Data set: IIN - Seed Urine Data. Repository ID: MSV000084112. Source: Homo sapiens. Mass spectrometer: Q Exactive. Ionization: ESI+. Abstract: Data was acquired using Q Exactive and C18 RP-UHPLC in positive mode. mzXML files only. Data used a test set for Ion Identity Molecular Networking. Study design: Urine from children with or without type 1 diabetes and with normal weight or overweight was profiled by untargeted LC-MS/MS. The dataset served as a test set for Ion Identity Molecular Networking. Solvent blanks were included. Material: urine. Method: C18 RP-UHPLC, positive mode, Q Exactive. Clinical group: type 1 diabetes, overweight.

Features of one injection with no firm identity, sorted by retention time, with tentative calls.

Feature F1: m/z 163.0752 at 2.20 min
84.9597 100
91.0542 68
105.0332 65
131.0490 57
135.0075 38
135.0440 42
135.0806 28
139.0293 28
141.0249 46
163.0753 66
Precursor loses CO to 135.0806, C2H4 to 135.0440, CH4O to 131.0490. Fragments with one fitting formula: 135.0806 C9H11O+, 91.0542 C7H7+. Commonly read as 91.0542 (benzyl or tropylium), though other structures fit.

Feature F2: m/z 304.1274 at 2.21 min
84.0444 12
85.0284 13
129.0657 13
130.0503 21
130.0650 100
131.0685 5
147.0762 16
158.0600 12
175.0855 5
Likely indol-3-ylacetylglutamine, NC(=O)CCC(NC(=O)Cc1c[nH]c2ccccc12)C(=O)O (C15H17N3O4, [M+H]+).
Assigned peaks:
  m/z 84.0444 C4H6NO+
  m/z 85.0284 C4H5O2+
  m/z 129.0657 C5H9N2O2+
  m/z 130.0503 C5H8NO3+
  m/z 130.0650 C9H8N+ indolylmethyl (quinolinium)
  m/z 147.0762 C5H11N2O3+
  m/z 158.0600 C10H8NO+
  m/z 175.0855 C10H11N2O+
Possible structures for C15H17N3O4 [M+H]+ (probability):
  indol-3-ylacetylglutamine, NC(=O)CCC(NC(=O)Cc1c[nH]c2ccccc12)C(=O)O (71%)
  other (29%)

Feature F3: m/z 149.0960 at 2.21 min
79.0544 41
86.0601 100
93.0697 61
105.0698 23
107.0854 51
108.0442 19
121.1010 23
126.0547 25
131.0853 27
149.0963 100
Precursor loses H2O to 131.0853, CO to 121.1010, C2H2O to 107.0854. Fragments with one fitting formula: 131.0853 C10H11+, 121.1010 C9H13+, 107.0854 C8H11+, 105.0698 C8H9+, 93.0697 C7H9+, 79.0544 C6H7+.

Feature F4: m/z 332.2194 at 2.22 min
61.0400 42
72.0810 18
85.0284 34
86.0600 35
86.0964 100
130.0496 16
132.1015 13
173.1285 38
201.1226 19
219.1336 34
C15H30N3O5+; most likely C15H29N3O5 as [M+H]+. No structure assigned. This scan alone may not settle the call.
Assigned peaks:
  m/z 72.0810 C4H10N+
  m/z 85.0284 C4H5O2+
  m/z 86.0600 C4H8NO+
  m/z 86.0964 C5H12N+
  m/z 130.0496 C5H8NO3+
  m/z 132.1015 C6H14NO2+
  m/z 173.1285 C8H17N2O2+
  m/z 201.1226 C9H17N2O3+
  m/z 219.1336 C9H19N2O4+
Possible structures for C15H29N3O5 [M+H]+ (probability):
  Ile-Ser-Ile, CCC(C)C(N)C(=O)NC(CO)C(=O)NC(C(=O)O)C(C)CC (9%)
  Leu-Ser-Leu, CC(C)CC(N)C(=O)NC(CO)C(=O)NC(CC(C)C)C(=O)O (5%)
  Ile-Ser-Leu, CCC(C)C(N)C(=O)NC(CO)C(=O)NC(CC(C)C)C(=O)O (4%)
  Leu-Ser-Ile, CCC(C)C(NC(=O)C(CO)NC(=O)C(N)CC(C)C)C(=O)O (3%)
  other (79%)

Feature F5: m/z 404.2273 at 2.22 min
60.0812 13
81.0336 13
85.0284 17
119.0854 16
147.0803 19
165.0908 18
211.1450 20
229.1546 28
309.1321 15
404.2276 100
Composition C19H34NO8+; not identified further. This scan alone may not settle the call.
Assigned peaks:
  m/z 81.0336 C5H5O+
  m/z 85.0284 C4H5O2+
  m/z 119.0854 C9H11+
  m/z 147.0803 C10H11O+
  m/z 165.0908 C10H13O2+
  m/z 309.1321 C16H21O6+ (C3H13NO2 lost)
  m/z 404.2276 C19H34NO8+ (precursor)

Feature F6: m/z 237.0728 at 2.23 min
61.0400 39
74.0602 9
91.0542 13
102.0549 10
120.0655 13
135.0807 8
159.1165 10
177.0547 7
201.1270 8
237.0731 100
Precursor loses C6H8O6 to 61.0400. Fragments with one fitting formula: 135.0807 C9H11O+, 120.0655 C4H10NO3+, 102.0549 C4H8NO2+, 91.0542 C7H7+, 74.0602 C3H8NO+. Commonly read as 91.0542 (benzyl or tropylium), though other structures fit.

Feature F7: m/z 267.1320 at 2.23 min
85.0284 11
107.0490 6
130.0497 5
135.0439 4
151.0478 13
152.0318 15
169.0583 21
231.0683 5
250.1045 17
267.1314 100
Likely hexanoylglutamine, CCCCCC(=O)NC(CCC(N)=O)C(=O)O or a close isomer (C11H20N2O4, [M+Na]+). Class: Carboxylic acids and derivatives.
Assigned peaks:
  m/z 85.0284 C4H5O2+
  m/z 107.0490 C7H7O+
  m/z 130.0497 C5H8NO3+
  m/z 135.0439 C8H7O2+
  m/z 151.0478 C5H8N2NaO2+
  m/z 152.0318 C5H7NNaO3+
  m/z 169.0583 C5H10N2NaO3+ (C6H10O lost)
  m/z 250.1045 C11H17NNaO4+ (NH3 lost)
  m/z 267.1314 C11H20N2NaO4+ (precursor)
Possible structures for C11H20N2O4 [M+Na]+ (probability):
  hexanoylglutamine, CCCCCC(=O)NC(CCC(N)=O)C(=O)O (35%)
  isocaproylglutamine, CC(C)CCC(=O)NC(CCC(N)=O)C(=O)O (7%)
  other (58%)

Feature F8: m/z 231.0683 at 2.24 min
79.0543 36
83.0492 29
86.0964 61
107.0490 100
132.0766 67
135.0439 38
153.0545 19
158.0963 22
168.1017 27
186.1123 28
Fragments with one fitting formula: 153.0545 C8H9O3+, 107.0490 C7H7O+, 83.0492 C5H7O+, 79.0543 C6H7+.

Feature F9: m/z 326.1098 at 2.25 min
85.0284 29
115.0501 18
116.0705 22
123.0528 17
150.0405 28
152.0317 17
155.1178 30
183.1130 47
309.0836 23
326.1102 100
Tentative composition C15H17N3NaO4+.
Assigned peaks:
  m/z 85.0284 C4H5O2+
  m/z 115.0501 C4H7N2O2+
  m/z 116.0705 C5H10NO2+
  m/z 123.0528 C4H8N2NaO+
  m/z 152.0317 C5H7NNaO3+
  m/z 183.1130 C9H15N2O2+
  m/z 309.0836 C15H14N2NaO4+ (NH3 lost)
  m/z 326.1102 C15H17N3NaO4+ (precursor)
Possible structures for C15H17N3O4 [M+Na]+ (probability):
  indol-3-ylacetylglutamine, NC(=O)CCC(NC(=O)Cc1c[nH]c2ccccc12)C(=O)O (35%)
  other (65%)

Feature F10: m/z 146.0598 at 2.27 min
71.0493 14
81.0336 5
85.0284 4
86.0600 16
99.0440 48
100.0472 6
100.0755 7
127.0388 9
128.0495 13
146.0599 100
Composition C9H8NO+; not identified further.

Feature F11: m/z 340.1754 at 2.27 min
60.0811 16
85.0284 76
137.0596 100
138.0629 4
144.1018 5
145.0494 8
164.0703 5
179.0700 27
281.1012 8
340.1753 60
C17H26NO6+; most likely C17H25NO6 as [M+H]+. No structure assigned.
Assigned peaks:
  m/z 60.0811 C3H10N+
  m/z 85.0284 C4H5O2+
  m/z 137.0596 C8H9O2+
  m/z 144.1018 C7H14NO2+
  m/z 145.0494 C6H9O4+
  m/z 164.0703 C9H10NO2+
  m/z 179.0700 C10H11O3+
  m/z 281.1012 C14H17O6+ (C3H9N lost)
  m/z 340.1753 C17H26NO6+ (precursor)
Possible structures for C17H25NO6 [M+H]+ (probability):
  COc1cc(CCC(=O)OC(CC(=O)[O-])C[N+](C)(C)C)ccc1O (in silico) (16%)
  other (84%)

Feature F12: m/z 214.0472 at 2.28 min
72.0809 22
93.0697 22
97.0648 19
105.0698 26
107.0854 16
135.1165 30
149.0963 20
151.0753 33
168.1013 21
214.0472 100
Composition C10H9NNaO3+; not identified further. This ion alone may not settle the call.

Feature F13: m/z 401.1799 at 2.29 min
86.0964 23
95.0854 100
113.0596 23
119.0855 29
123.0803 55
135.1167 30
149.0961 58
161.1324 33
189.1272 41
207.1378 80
Fragments with one fitting formula: 161.1324 C12H17+, 149.0961 C10H13O+, 135.1167 C10H15+, 123.0803 C8H11O+, 119.0855 C9H11+, 113.0596 C6H9O2+, 95.0854 C7H11+, 86.0964 C5H12N+. Commonly read as 86.0964 (leucine or isoleucine immonium), though other structures fit.

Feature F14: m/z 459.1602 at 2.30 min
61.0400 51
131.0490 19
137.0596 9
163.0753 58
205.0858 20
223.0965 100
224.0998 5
Ranked ion formulas (unconfirmed): C19H27N2O11+, score 0.83. The first would be C19H26N2O11 as [M+H]+. If C19H27N2O11+: fragments: 223.0965 C12H15O4+, 205.0858 C12H13O3+, 163.0753 C10H11O2+, 137.0596 C8H9O2+, 131.0490 C9H7O+.

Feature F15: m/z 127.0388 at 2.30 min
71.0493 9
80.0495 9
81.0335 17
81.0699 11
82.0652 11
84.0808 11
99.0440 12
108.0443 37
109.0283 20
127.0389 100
Precursor loses H2O to 109.0283, CO to 99.0440, CH2O2 to 81.0335. Fragments with one fitting formula: 109.0283 C6H5O2+, 99.0440 C5H7O2+, 81.0335 C5H5O+, 71.0493 C4H7O+.

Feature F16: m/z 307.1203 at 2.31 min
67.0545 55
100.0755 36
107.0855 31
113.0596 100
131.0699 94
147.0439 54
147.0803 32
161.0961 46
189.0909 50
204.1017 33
Fragments with one fitting formula: 113.0596 C6H9O2+, 107.0855 C8H11+, 100.0755 C5H10NO+, 67.0545 C5H7+. Ranked ion formulas (unconfirmed): C15H20N2O3P+, score 0.12.

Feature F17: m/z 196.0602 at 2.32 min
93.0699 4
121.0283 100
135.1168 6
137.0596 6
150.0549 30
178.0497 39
Composition C9H10NO4+; not identified further. This scan alone may not settle the call.
Assigned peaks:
  m/z 93.0699 C7H9+
  m/z 121.0283 C7H5O2+ (C2H5NO2 lost)
  m/z 137.0596 C8H9O2+ (CHNO2 lost)
  m/z 150.0549 C8H8NO2+ (CH2O2 lost)
  m/z 178.0497 C9H8NO3+ (H2O lost)

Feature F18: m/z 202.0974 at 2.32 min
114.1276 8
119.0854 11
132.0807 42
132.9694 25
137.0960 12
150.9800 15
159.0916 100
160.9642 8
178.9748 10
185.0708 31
Tentative composition C11H12N3O+.
Assigned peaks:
  m/z 119.0854 C9H11+ (C2HN3O lost)
  m/z 132.0807 C9H10N+ (C2H2N2O lost)
  m/z 159.0916 C10H11N2+ (HNCO lost)
  m/z 185.0708 C11H9N2O+ (NH3 lost)

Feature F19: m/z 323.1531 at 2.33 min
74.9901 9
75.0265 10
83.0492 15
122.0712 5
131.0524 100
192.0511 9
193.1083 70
Fragments with one fitting formula: 122.0712 C6H8N3+, 83.0492 C5H7O+. Ranked ion formulas (unconfirmed): C15H23N4O2S+, score 0.28.

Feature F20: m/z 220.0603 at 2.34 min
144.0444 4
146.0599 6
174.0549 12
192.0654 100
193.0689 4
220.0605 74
[M+H]+ of C11H9NO4; best candidate, uncertain: 4-hydroxy-8-methoxyquinoline-2-carboxylic acid, COc1cccc2c(O)cc(C(=O)O)nc12. Class: Quinolines and derivatives.
Assigned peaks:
  m/z 144.0444 C9H6NO+ (C2H4O3 lost)
  m/z 146.0599 C9H8NO+ (C2H2O3 lost)
  m/z 174.0549 C10H8NO2+ (CH2O2 lost)
  m/z 192.0654 C10H10NO3+ (CO lost)
  m/z 220.0605 C11H10NO4+ (precursor)
Possible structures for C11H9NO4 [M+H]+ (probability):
  4-hydroxy-8-methoxyquinoline-2-carboxylic acid, COc1cccc2c(O)cc(C(=O)O)nc12 (56%)
  other (44%)

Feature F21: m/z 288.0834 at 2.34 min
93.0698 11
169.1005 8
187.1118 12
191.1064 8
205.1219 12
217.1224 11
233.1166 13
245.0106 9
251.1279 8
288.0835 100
Tentative composition C13H15NNaO5+.
Assigned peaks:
  m/z 93.0698 C7H9+
  m/z 191.1064 C12H15O2+ (CNNaO3 lost)
  m/z 288.0835 C13H15NNaO5+ (precursor)

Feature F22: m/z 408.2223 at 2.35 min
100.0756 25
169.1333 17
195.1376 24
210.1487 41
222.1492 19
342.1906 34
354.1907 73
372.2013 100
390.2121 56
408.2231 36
C18H34NO9+; most likely C18H33NO9 as [M+H]+. No structure assigned.
Assigned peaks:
  m/z 100.0756 C5H10NO+
  m/z 195.1376 C12H19O2+
  m/z 210.1487 C12H20NO2+
  m/z 222.1492 C13H20NO2+
  m/z 342.1906 C17H28NO6+ (CH6O3 lost)
  m/z 354.1907 C18H28NO6+ (3 H2O lost)
  m/z 372.2013 C18H30NO7+ (2 H2O lost)
  m/z 390.2121 C18H32NO8+ (H2O lost)
  m/z 408.2231 C18H34NO9+ (precursor)

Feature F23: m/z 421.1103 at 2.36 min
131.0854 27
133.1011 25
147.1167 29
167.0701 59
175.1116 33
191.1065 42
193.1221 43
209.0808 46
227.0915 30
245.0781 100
C18H22NaO10+; most likely C18H22O10 as [M+Na]+. No structure assigned.
Assigned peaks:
  m/z 131.0854 C10H11+
  m/z 133.1011 C10H13+
  m/z 147.1167 C11H15+
  m/z 167.0701 C9H11O3+
  m/z 175.1116 C12H15O+
  m/z 191.1065 C12H15O2+
  m/z 193.1221 C12H17O2+
  m/z 209.0808 C11H13O4+
  m/z 227.0915 C11H15O5+
  m/z 245.0781 C12H14NaO4+

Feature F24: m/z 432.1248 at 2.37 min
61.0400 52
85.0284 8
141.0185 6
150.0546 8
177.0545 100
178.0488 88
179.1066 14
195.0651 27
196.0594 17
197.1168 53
Fragments with one fitting formula: 141.0185 C6H5O4+, 85.0284 C4H5O2+.

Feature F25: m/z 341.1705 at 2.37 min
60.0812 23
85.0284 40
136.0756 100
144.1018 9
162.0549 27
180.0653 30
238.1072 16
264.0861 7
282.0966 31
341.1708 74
Tentative composition C16H25N2O6+.
Assigned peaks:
  m/z 60.0812 C3H10N+
  m/z 85.0284 C4H5O2+
  m/z 136.0756 C8H10NO+
  m/z 144.1018 C7H14NO2+
  m/z 162.0549 C9H8NO2+
  m/z 180.0653 C9H10NO3+
  m/z 238.1072 C12H16NO4+
  m/z 264.0861 C13H14NO5+ (C3H11NO lost)
  m/z 282.0966 C13H16NO6+ (C3H9N lost)
  m/z 341.1708 C16H25N2O6+ (precursor)

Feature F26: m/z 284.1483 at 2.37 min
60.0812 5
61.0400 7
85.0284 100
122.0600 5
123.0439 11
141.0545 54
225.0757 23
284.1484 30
Precursor loses C3H9N to 225.0757. Ranked ion formulas (unconfirmed): C14H22NO5+, score 0.63. If C14H22NO5+: fragment formulas: 225.0757 C11H13O5+, 141.0545 C7H9O3+, 123.0439 C7H7O2+, 122.0600 C7H8NO+, 85.0284 C4H5O2+, 60.0812 C3H10N+. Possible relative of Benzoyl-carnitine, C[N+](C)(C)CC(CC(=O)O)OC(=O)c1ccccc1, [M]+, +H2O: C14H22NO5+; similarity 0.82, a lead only.

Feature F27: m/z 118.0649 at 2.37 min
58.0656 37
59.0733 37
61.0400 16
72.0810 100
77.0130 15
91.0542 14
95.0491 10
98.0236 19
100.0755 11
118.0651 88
Tentative composition C8H8N+. May be an in-source fragment.

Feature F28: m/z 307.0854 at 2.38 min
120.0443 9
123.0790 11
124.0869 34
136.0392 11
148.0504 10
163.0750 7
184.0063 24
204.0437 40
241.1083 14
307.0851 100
[M+H]+ of C13H14N4O3S; best candidate, uncertain: Cc1cc(C)nc(NS(=O)(=O)c2ccc(NC=O)cc2)n1. Class: Benzene and substituted derivatives.
Assigned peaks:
  m/z 120.0443 C7H6NO+
  m/z 123.0790 C6H9N3+•
  m/z 124.0869 C6H10N3+
  m/z 136.0392 C7H6NO2+
  m/z 148.0504 C7H6N3O+
  m/z 163.0750 C10H11O2+
  m/z 184.0063 C7H6NO3S+
  m/z 204.0437 C6H10N3O3S+
  m/z 241.1083 C13H13N4O+ (H2O2S lost)
  m/z 307.0851 C13H15N4O3S+ (precursor)
Possible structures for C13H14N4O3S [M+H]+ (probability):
  Cc1cc(C)nc(NS(=O)(=O)c2ccc(NC=O)cc2)n1 (69%)
  other (31%)

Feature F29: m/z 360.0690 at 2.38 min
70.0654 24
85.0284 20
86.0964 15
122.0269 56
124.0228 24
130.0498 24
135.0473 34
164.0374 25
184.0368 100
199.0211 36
C15H15NNaO8+; most likely C15H15NO8 as [M+Na]+. No structure assigned. This scan alone may not settle the call.
Assigned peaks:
  m/z 70.0654 C4H8N+
  m/z 85.0284 C4H5O2+
  m/z 130.0498 C5H8NO3+
  m/z 184.0368 C9H7NNaO2+
  m/z 199.0211 C6H8NaO6+

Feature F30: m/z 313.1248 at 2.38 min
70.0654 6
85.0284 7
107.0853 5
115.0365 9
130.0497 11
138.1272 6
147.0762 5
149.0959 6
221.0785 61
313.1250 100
Tentative composition C13H22NaO7+. This ion alone may not settle the call.
Assigned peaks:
  m/z 85.0284 C4H5O2+
  m/z 107.0853 C8H11+
  m/z 115.0365 C3H8NaO3+
  m/z 149.0959 C10H13O+
  m/z 221.0785 C10H14NaO4+ (C3H8O3 lost)
  m/z 313.1250 C13H22NaO7+ (precursor)

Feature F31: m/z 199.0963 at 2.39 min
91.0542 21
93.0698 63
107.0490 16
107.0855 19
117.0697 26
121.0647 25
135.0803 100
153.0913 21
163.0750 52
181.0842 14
C10H15O4+; most likely C10H14O4 as [M+H]+. No structure assigned.
Assigned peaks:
  m/z 91.0542 C7H7+
  m/z 93.0698 C7H9+
  m/z 107.0490 C7H7O+ (C3H8O3 lost)
  m/z 107.0855 C8H11+ (C2H4O4 lost)
  m/z 117.0697 C9H9+ (CH6O4 lost)
  m/z 121.0647 C8H9O+ (C2H6O3 lost)
  m/z 135.0803 C9H11O+ (CH2O2 + H2O lost)
  m/z 153.0913 C9H13O2+ (CH2O2 lost)
  m/z 163.0750 C10H11O2+ (2 H2O lost)

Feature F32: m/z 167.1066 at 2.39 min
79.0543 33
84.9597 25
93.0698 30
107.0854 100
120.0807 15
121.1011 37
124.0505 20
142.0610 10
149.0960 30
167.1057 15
Precursor loses H2O to 149.0960, CH2O2 to 121.1011, C2H4O2 to 107.0854. Ranked ion formulas (unconfirmed): C10H15O2+, score 0.88. If C10H15O2+: main product ions: 149.0960 C10H13O+, 121.1011 C9H13+, 107.0854 C8H11+, 93.0698 C7H9+, 79.0543 C6H7+.

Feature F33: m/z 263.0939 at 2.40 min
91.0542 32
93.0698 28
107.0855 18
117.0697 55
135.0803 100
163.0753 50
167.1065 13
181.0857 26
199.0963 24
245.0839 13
Precursor loses H2O to 245.0839. Ranked ion formulas (unconfirmed): C14H16ClN2O+, score 0.74; C11H19O5S+, score 0.19. The first would be C14H15ClN2O as [M+H]+. If C14H16ClN2O+: main product ions: 245.0839 C14H14ClN2+, 135.0803 C9H11O+, 117.0697 C9H9+, 107.0855 C8H11+, 93.0698 C7H9+, 91.0542 C7H7+.

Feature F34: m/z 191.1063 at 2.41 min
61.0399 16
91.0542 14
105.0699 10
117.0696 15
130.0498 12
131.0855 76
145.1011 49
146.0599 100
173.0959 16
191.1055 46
Composition C12H15O2+; not identified further.
Assigned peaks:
  m/z 91.0542 C7H7+
  m/z 105.0699 C8H9+ (C4H6O2 lost)
  m/z 117.0696 C9H9+ (C3H6O2 lost)
  m/z 131.0855 C10H11+ (C2H4O2 lost)
  m/z 145.1011 C11H13+ (CH2O2 lost)
  m/z 173.0959 C12H13O+ (H2O lost)
  m/z 191.1055 C12H15O2+ (precursor)
Possible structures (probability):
  Ligustilide, CCCC=C1OC(=O)C2=C1CCC=C2 as [M+H]+ (31%)
  2-[4-oxo-5-[(Z)-pent-2-enyl]cyclopent-2-en-1-yl]acetic acid, CCC=CCC1C(=O)C=CC1CC(=O)O as [M+H-H2O]+ (4%)
  other (65%)
